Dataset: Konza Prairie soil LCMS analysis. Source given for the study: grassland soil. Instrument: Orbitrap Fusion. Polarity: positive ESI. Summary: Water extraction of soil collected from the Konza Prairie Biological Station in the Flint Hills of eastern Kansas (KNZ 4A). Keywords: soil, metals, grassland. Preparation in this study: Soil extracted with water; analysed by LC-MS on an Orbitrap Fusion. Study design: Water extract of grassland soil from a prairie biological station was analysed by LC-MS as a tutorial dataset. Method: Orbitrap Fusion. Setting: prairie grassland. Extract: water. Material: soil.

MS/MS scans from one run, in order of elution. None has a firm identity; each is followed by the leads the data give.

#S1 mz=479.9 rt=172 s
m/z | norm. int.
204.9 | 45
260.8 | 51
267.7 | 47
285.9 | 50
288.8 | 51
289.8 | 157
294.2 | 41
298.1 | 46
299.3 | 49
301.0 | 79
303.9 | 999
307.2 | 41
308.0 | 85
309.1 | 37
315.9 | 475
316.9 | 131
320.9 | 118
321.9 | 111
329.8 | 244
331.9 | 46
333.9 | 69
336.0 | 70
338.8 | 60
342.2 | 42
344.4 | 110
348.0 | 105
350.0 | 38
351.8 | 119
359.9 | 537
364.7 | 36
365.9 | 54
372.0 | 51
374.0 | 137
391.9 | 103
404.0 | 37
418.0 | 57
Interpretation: Likely inorganic or metal-containing ion. Estimated probability 0.65.

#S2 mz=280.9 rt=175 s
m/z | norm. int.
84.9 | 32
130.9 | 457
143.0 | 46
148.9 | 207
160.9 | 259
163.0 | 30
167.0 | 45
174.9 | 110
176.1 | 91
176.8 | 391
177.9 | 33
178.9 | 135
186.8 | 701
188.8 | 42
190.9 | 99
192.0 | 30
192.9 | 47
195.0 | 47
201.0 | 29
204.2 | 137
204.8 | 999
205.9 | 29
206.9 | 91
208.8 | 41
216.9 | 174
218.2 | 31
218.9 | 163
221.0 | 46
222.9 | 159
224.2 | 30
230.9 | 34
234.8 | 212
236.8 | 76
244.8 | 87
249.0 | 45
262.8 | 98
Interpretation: Likely inorganic or metal-containing ion. Estimated probability 0.65.

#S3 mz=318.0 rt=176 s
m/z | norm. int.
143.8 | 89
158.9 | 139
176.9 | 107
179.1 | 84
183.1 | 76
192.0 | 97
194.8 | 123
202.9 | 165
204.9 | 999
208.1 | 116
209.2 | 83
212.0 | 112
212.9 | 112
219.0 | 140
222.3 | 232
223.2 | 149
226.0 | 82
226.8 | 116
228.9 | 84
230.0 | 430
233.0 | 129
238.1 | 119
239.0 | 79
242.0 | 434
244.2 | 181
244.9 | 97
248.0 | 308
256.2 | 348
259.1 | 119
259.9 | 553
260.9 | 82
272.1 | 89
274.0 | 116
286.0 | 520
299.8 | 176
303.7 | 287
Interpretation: Likely inorganic or metal-containing ion. Estimated probability 0.65.

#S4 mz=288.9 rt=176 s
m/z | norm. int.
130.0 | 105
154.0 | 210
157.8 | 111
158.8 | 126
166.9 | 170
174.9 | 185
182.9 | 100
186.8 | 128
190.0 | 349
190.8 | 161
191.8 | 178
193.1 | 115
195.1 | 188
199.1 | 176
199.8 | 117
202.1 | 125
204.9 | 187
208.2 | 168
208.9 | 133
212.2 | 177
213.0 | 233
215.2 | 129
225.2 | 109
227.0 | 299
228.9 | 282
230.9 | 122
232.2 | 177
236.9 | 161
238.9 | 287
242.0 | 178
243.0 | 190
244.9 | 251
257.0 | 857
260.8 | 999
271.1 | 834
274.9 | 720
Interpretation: Likely inorganic or metal-containing ion. Estimated probability 0.65.

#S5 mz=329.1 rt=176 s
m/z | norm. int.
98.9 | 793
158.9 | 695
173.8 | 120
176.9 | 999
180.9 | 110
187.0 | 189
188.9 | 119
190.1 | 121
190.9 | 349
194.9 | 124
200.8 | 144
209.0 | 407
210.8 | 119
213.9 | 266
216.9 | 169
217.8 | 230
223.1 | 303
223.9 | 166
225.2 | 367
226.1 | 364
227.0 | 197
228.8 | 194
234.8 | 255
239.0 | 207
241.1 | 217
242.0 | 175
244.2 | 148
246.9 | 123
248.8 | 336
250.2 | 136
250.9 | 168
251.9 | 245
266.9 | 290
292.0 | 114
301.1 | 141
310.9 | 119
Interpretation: Likely inorganic or metal-containing ion. Estimated probability 0.65.

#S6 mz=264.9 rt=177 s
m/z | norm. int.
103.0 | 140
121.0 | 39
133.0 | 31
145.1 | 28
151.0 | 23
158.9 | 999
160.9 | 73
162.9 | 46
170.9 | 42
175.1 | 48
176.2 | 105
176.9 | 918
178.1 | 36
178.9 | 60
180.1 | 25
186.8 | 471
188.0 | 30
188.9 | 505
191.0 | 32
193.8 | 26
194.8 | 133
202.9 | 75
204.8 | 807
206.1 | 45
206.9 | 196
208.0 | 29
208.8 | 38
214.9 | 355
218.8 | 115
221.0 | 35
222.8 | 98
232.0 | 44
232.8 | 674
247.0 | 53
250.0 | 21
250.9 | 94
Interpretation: Likely inorganic or metal-containing ion. Estimated probability 0.65.

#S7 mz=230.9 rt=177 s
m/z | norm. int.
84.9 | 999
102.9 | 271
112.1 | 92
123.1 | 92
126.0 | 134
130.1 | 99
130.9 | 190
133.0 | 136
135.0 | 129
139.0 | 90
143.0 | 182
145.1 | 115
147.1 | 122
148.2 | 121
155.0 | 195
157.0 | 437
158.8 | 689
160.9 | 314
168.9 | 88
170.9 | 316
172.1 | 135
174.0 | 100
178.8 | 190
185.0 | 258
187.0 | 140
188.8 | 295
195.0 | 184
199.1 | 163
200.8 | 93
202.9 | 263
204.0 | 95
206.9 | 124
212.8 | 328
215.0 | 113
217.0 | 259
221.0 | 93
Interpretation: Likely inorganic or metal-containing ion. Estimated probability 0.65.

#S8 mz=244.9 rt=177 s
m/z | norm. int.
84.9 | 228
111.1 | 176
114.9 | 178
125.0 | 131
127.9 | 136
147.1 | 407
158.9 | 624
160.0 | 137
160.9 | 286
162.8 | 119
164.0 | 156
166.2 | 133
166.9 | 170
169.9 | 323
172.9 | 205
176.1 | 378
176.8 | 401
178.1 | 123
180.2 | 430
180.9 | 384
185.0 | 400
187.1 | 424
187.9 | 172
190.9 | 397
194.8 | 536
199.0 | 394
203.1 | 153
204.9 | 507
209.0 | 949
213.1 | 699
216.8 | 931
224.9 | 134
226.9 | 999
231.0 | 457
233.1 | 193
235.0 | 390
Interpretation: Likely inorganic or metal-containing ion. Estimated probability 0.65.

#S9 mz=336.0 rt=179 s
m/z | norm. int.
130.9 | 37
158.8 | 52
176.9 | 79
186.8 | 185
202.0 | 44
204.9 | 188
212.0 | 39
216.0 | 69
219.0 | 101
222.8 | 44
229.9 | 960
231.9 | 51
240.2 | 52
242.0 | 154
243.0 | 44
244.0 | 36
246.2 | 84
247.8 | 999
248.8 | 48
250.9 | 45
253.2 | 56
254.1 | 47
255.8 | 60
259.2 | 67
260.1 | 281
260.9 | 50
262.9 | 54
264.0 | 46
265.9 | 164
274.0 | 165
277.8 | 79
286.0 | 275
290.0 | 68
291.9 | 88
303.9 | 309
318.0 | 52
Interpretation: Likely inorganic or metal-containing ion. Estimated probability 0.65.

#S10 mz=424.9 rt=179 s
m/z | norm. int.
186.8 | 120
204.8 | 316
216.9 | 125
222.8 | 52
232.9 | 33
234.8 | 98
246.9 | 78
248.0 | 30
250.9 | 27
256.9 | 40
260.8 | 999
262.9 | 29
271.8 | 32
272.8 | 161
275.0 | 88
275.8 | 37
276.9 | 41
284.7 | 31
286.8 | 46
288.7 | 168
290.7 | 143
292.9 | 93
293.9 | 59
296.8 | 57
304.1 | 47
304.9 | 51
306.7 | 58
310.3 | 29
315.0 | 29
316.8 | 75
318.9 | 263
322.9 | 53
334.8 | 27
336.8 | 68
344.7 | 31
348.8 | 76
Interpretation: Likely inorganic or metal-containing ion. Estimated probability 0.65.

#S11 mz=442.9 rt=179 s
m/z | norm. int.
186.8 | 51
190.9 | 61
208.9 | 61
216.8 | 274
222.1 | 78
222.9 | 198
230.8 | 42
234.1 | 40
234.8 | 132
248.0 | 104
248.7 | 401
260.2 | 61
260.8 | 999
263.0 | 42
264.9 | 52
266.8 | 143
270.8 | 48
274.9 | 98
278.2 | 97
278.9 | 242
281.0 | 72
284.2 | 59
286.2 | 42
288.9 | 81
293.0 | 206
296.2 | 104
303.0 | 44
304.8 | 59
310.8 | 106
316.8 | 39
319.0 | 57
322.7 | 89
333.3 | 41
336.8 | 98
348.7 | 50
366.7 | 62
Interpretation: Likely inorganic or metal-containing ion. Estimated probability 0.65.

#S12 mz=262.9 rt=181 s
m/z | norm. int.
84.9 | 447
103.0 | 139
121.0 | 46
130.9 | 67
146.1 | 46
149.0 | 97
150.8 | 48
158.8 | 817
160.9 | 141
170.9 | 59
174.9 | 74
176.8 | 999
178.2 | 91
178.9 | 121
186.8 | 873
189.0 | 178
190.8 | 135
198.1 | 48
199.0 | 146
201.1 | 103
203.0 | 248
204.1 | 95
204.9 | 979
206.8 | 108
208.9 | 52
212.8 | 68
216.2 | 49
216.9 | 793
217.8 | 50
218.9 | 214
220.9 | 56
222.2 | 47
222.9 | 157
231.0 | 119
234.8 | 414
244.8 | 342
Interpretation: Likely inorganic or metal-containing ion. Estimated probability 0.65.

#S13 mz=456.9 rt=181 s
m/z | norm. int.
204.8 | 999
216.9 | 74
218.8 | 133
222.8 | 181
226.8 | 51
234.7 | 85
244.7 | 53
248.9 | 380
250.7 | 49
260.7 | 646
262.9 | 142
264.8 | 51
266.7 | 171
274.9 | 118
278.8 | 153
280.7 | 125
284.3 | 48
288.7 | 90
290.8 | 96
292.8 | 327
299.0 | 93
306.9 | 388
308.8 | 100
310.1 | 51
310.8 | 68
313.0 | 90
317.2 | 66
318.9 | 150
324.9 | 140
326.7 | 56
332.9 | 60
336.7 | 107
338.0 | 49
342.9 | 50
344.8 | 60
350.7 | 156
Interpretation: Likely inorganic or metal-containing ion. Estimated probability 0.65.

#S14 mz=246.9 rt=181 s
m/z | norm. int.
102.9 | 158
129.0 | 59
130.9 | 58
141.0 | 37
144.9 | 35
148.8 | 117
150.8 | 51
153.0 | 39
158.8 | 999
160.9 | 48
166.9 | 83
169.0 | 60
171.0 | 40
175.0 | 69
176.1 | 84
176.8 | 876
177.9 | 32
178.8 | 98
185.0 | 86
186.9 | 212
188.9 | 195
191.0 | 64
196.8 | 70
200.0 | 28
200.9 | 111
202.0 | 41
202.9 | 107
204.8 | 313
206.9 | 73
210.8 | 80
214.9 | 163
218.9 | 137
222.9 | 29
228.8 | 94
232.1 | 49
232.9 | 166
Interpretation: Likely inorganic or metal-containing ion. Estimated probability 0.65.

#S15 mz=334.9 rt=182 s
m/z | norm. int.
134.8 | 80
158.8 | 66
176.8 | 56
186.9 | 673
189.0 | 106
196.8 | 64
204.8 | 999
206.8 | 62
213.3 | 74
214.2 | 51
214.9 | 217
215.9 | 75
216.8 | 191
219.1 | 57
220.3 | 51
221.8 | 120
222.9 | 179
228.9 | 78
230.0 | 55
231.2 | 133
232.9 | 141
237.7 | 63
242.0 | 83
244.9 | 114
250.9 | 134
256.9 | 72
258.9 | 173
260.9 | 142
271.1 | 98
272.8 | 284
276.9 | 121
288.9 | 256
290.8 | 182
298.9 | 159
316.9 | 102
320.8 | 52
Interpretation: Likely inorganic or metal-containing ion. Estimated probability 0.65.

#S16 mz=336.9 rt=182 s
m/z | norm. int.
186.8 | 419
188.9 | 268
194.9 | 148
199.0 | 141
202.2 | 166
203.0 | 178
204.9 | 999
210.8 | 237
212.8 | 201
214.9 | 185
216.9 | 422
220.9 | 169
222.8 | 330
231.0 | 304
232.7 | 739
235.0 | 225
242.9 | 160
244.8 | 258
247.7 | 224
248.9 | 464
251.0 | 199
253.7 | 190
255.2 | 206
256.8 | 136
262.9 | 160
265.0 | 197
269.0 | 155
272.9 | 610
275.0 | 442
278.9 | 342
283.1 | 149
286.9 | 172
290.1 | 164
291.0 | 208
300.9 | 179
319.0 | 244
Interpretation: Likely inorganic or metal-containing ion. Estimated probability 0.65.
